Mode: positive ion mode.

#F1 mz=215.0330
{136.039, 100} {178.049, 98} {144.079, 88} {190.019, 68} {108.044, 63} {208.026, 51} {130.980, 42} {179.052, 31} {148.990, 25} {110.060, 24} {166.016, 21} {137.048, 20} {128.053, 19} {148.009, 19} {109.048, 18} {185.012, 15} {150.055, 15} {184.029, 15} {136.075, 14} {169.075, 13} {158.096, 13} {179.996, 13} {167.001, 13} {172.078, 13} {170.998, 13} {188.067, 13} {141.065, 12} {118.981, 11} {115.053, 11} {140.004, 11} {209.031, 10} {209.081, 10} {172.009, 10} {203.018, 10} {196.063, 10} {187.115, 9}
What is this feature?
Reads as calcium adduct ion (CaC6H11N2O4+). (p = 0.74). Observed at 112 s.

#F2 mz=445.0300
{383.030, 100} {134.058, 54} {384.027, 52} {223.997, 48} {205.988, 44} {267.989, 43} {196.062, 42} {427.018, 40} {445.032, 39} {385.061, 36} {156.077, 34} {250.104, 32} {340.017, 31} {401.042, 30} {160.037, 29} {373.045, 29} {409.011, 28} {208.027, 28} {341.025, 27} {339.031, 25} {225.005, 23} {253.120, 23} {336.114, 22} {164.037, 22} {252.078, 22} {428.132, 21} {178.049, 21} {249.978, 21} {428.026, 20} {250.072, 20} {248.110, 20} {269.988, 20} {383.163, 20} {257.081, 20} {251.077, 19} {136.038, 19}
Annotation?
Precursor loses H2O to 427.018, 2 H2O to 409.011, CO2 to 401.042. No confident formula. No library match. Observed at 114 s.

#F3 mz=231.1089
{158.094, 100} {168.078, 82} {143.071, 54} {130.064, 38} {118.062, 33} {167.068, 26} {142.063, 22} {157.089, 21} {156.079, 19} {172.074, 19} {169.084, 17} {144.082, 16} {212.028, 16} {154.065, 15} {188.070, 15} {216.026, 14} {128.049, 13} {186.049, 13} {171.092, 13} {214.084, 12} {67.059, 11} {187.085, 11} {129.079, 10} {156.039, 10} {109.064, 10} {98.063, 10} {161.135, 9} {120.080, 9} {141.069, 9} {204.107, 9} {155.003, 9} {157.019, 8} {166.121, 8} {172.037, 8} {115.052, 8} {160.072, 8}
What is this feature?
Precursor loses C2H7N to 186.049. Candidate ion formulas, none certain: C8H15N4O4+ (score 0.34, explains 59%). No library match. Observed at 120 s.

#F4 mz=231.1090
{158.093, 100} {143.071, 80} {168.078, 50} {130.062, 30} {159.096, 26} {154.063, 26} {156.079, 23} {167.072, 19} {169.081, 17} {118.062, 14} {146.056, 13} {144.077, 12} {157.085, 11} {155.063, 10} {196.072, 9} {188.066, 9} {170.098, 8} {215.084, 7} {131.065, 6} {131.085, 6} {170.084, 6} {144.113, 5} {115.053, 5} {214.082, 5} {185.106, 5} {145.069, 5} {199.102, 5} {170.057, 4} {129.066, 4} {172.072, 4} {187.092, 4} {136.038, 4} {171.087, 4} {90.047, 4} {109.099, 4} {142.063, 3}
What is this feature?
Candidate ion formulas, none certain: C8H15N4O4+ (score 0.69, explains 69%). The first would be C8H14N4O4 as [M+H]+. Under C8H15N4O4+: peaks explained: 214.082 C8H12N3O4+, 196.072 C8H10N3O3+, 188.066 C6H10N3O4+, 172.072 C6H10N3O3+, 168.078 C7H10N3O2+, 146.056 C4H8N3O3+, 144.113 C6H14N3O+, 129.066 C5H9N2O2+. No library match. Observed at 125 s.

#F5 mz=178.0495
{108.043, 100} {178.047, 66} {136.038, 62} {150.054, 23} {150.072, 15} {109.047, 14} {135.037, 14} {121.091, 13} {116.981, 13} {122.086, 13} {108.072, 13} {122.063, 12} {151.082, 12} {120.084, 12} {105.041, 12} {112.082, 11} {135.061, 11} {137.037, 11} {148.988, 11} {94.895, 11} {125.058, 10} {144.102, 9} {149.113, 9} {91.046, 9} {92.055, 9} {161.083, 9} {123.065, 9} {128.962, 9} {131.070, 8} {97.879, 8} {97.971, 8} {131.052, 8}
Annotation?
Tentative composition C9H8NO3+. Observed at 115 s.

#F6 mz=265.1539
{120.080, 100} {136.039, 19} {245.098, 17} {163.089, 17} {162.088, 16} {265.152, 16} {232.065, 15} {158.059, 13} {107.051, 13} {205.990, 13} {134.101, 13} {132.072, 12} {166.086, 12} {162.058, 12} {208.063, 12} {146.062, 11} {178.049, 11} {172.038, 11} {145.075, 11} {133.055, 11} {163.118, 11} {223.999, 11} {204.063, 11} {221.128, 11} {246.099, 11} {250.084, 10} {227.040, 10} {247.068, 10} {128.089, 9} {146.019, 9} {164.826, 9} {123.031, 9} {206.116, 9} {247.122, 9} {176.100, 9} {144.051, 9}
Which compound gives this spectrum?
Tentative composition C14H21N2O3+. Observed at 100 s.

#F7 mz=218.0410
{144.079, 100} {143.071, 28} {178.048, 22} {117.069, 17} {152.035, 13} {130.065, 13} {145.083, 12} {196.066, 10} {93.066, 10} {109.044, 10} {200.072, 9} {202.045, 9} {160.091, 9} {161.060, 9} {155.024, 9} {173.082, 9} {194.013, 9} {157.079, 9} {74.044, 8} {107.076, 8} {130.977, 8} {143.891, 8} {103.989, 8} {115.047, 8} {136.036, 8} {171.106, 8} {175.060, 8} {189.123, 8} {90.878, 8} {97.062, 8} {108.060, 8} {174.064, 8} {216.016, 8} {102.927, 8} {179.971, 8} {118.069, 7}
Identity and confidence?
The ion is C9H9NNaO4+. This ion alone may not settle the call. Much of the strong signal is not assigned to this ion. Observed at 116 s.

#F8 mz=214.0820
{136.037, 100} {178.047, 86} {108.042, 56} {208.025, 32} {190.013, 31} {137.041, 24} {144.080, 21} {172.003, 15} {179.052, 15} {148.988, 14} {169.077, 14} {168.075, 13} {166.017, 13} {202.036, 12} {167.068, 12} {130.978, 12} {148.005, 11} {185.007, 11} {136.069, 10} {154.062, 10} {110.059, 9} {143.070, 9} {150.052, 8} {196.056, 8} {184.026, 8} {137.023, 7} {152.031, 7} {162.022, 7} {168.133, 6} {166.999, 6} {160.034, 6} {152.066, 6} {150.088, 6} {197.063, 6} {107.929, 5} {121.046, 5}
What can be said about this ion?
Precursor loses CH2O2 to 168.075, C2H4O2 to 154.062, C6H6 to 136.037. No confident formula. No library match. Observed at 123 s.

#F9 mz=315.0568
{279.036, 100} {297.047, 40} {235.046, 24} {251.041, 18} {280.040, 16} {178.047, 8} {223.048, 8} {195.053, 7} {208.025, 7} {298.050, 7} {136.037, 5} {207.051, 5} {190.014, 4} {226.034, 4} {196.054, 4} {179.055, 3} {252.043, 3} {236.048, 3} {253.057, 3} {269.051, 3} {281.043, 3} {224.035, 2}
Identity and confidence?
Likely formula C15H10N2O6 ([M+H]+, ion C15H11N2O6+). Observed at 122 s.

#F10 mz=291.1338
{223.999, 100} {274.107, 88}(C15H16NO4+) {205.989, 85} {228.103, 67}(C14H14NO2+) {164.072, 64}(C9H10NO2+) {218.104, 61} {291.133, 60}(precursor) {196.007, 55} {273.124, 50}(C15H17N2O3+) {108.044, 45}(C6H6NO+) {177.994, 44} {136.075, 43}(C8H10NO+) {214.087, 40}(C13H12NO2+) {227.117, 35}(C14H15N2O+) {275.107, 35} {110.060, 34}(C6H8NO+) {122.060, 32}(C7H8NO+) {190.020, 31} {208.027, 30} {131.975, 30} {107.048, 28}(C7H7O+) {172.077, 27}(C11H10NO+) {178.045, 26} {120.047, 26} {226.037, 25} {150.055, 25}(C8H8NO2+) {160.041, 24} {273.093, 23} {114.054, 22}(C5H8NO2+) {271.104, 21} {198.056, 20}(C12H8NO2+) {136.039, 20}(C7H6NO2+) {144.081, 20}(C10H10N+) {197.092, 19}(C9H13N2O3+) {251.976, 19} {229.129, 19}
Annotation?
Tentative composition C15H19N2O4+. (p = 0.57). Observed at 109 s.

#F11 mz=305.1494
{273.123, 100}(C15H17N2O3+) {274.131, 48} {215.117, 45}(C13H15N2O+) {152.070, 42}(C8H10NO2+) {227.117, 40}(C14H15N2O+) {305.147, 39} {213.103, 29}(C13H13N2O+) {199.086, 29}(C12H11N2O+) {255.107, 29} {214.107, 28}(C10H16NO4+) {228.120, 24}(C11H18NO4+) {200.092, 23}(C9H14NO4+) {232.119, 23} {184.077, 19}(C12H10NO+) {275.132, 18} {212.071, 17}(C13H10NO2+) {160.077, 17} {134.061, 15}(C8H8NO+) {178.051, 15}(C9H8NO3+) {218.103, 14} {256.101, 14} {156.081, 14}(C11H10N+) {196.077, 13}(C13H10NO+) {303.141, 13} {240.049, 13} {196.060, 13}(C9H10NO4+) {217.096, 13}(C12H13N2O2+) {289.119, 12}(C15H17N2O4+) {288.123, 11}(C16H18NO4+) {230.120, 10} {276.147, 10} {172.069, 10} {150.057, 10} {257.090, 10}(C14H13N2O3+) {216.120, 9} {116.049, 9}(C8H6N+)
What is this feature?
Tentative composition C16H21N2O4+. (p = 0.57). Observed at 113 s.

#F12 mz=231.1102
{158.095, 100}(C11H12N+) {143.071, 76} {168.079, 36}(C12H10N+) {156.080, 33}(C11H10N+) {154.065, 29}(C11H8N+) {130.065, 26}(C9H8N+ indolylmethyl (quinolinium)) {159.097, 20} {146.059, 18}(C9H8NO+) {169.085, 17} {157.085, 14} {144.080, 13}(C10H10N+) {215.081, 12}(C12H11N2O2+) {188.065, 10} {118.064, 10}(C8H8N+) {103.052, 9}(C8H7+) {115.052, 9}(C9H7+) {170.096, 8}(C12H12N+) {142.066, 8}(C10H8N+) {117.055, 7} {185.104, 7} {141.067, 7}(C6H9N2O2+) {167.070, 6} {155.072, 6} {172.075, 6}(C11H10NO+) {186.049, 5} {129.069, 5}(C10H9+) {146.025, 5} {146.104, 5} {160.108, 5} {171.093, 5} {96.066, 5} {217.069, 5} {172.100, 4} {117.071, 4}(C9H9+) {152.848, 4} {94.128, 4}
Which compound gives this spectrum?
[M+H]+ of C13H14N2O2, probably Tetrahydroharman-3-carboxylic acid, CC1NC(C(=O)O)Cc2c1[nH]c1ccccc21. Class: Harmala alkaloids. (p = 0.71). Observed at 120 s.
Ranked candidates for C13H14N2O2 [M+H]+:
  71% Tetrahydroharman-3-carboxylic acid, CC1NC(C(=O)O)Cc2c1[nH]c1ccccc21
  4% CC1c2c([nH]c3ccccc23)CNC1C(=O)O
  25% none of these

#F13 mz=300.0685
{148.038, 100}(C8H6NO2+) {166.049, 61}(C8H8NO3+) {134.057, 49} {190.016, 31} {120.042, 30} {229.092, 29} {285.084, 28} {150.053, 27}(C8H8NO2+) {178.047, 26} {225.020, 22} {298.176, 22} {122.058, 22} {164.033, 20}(C8H6NO3+) {180.065, 20}(C9H10NO3+) {198.089, 20} {186.091, 19} {188.065, 19} {196.034, 19} {200.066, 18} {183.079, 18} {273.104, 18} {239.082, 17} {108.044, 17}(C6H6NO+) {179.019, 17}(C5H7O7+) {240.044, 16} {286.098, 16} {282.100, 15} {222.032, 15} {208.028, 15} {121.026, 14} {226.053, 14} {109.045, 14} {110.073, 14} {146.026, 14} {226.035, 14}(C9H8NO6+) {194.040, 13}
Annotation?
Tentative composition C12H14NO8+. This scan alone may not settle the call. (p = 0.60). Observed at 91 s.
Ranked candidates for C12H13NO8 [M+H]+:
  21% 2-(4,5-dimethoxy-2-nitrophenyl)butanedioic acid, COc1cc(C(CC(=O)O)C(=O)O)c([N+](=O)[O-])cc1OC
  3% COc1cc(COCC(=O)C(=O)O)c([N+](=O)[O-])cc1OC (in silico)
  76% none of these

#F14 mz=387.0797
{178.048, 100}(C9H8NO3+) {196.059, 100}(C9H10NO4+) {136.038, 35}(C7H6NO2+) {369.069, 17}(C18H13N2O7+) {351.057, 15}(C18H11N2O6+) {190.048, 11}(C10H8NO3+) {108.044, 6}(C6H6NO+) {333.049, 6} {152.071, 5}(C8H10NO2+) {370.071, 3} {352.064, 3} {263.041, 2} {144.076, 2}
Identity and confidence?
Likely formula C18H14N2O8 ([M+H]+, ion C18H15N2O8+). This scan alone may not settle the call. (p = 0.72). Observed at 89 s.

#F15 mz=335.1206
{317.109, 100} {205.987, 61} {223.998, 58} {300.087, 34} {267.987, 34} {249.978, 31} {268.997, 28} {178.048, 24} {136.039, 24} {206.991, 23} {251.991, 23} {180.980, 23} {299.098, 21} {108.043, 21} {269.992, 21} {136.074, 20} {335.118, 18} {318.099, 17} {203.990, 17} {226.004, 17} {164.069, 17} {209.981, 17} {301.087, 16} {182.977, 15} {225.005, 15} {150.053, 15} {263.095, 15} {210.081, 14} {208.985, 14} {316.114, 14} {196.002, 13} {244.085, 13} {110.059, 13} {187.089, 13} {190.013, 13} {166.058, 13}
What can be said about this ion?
Precursor loses H2O to 317.109, 2 H2O to 299.098. No confident formula. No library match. Observed at 116 s.

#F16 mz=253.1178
{178.049, 100}(C9H8NO3+) {148.038, 72}(C8H6NO2+) {136.039, 65}(C7H6NO2+) {180.104, 39} {108.045, 32}(C6H6NO+) {166.048, 28}(C8H8NO3+) {196.058, 23}(C9H10NO4+) {122.085, 22} {208.029, 22} {152.034, 21}(C7H6NO3+) {103.055, 20}(C8H7+) {210.112, 18}(C11H16NO3+) {162.054, 17}(C9H8NO2+) {152.073, 14} {218.083, 14}(C12H12NO3+) {234.107, 13} {138.099, 12} {158.113, 12} {164.069, 12}(C9H10NO2+) {180.977, 11} {192.071, 11} {161.084, 11} {134.057, 11} {161.051, 11} {104.107, 11} {144.079, 11}(C10H10N+) {134.984, 11} {207.096, 11} {135.031, 10} {145.059, 10}(C5H9N2O3+) {209.137, 10} {130.069, 10} {162.088, 10} {191.092, 10} {194.080, 10}(C10H12NO3+) {118.063, 10}(C8H8N+)
Identity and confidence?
Tentative composition C12H17N2O4+. This scan alone may not settle the call. (p = 0.73). Observed at 103 s.

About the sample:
Organism: Homo sapiens
Acquired on: maXis
Study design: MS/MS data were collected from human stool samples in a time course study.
Method: maXis instrument, MS/MS
Material: stool
Study: Human Stool Study from Human Stool
Keywords: Human, Time Course, Stool
Repository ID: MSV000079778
